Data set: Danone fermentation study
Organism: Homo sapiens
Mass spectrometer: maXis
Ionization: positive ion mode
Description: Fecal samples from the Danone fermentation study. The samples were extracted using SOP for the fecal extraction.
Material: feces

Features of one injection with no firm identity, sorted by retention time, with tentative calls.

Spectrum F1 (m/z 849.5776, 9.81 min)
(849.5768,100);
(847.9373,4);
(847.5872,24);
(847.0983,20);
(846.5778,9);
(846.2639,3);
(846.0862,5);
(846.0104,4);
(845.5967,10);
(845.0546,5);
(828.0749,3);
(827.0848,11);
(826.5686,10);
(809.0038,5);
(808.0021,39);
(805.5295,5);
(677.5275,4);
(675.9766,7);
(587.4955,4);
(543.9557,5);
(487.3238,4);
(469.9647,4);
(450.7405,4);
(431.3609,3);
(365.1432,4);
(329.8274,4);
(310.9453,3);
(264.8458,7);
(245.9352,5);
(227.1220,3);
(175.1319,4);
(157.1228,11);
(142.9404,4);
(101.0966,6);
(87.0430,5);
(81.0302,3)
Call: Small ions: 157.1228 C9H17O2+, 101.0966 C6H13O+, 87.0430 C4H7O2+.

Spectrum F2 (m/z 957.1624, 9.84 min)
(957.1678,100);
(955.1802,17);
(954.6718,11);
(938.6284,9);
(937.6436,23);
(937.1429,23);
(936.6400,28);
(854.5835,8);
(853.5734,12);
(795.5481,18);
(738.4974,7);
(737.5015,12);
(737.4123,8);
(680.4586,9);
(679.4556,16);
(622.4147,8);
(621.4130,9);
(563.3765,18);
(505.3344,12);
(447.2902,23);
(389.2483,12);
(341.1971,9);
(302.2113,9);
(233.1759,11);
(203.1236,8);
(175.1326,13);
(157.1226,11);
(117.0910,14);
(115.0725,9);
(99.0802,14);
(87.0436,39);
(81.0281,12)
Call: Small ions: 157.1226 C9H17O2+, 87.0436 C4H7O2+.

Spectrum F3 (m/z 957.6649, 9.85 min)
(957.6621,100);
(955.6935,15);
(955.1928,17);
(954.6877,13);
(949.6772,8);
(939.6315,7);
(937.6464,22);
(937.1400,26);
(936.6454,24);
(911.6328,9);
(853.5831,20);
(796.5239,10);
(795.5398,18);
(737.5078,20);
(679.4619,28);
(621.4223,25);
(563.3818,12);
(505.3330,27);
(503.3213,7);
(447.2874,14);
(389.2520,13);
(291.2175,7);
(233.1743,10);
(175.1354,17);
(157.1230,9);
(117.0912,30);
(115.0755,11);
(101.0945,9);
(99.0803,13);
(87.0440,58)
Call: Small ions: 157.1230 C9H17O2+, 117.0912 C6H13O2+, 115.0755 C6H11O2+, 87.0440 C4H7O2+.
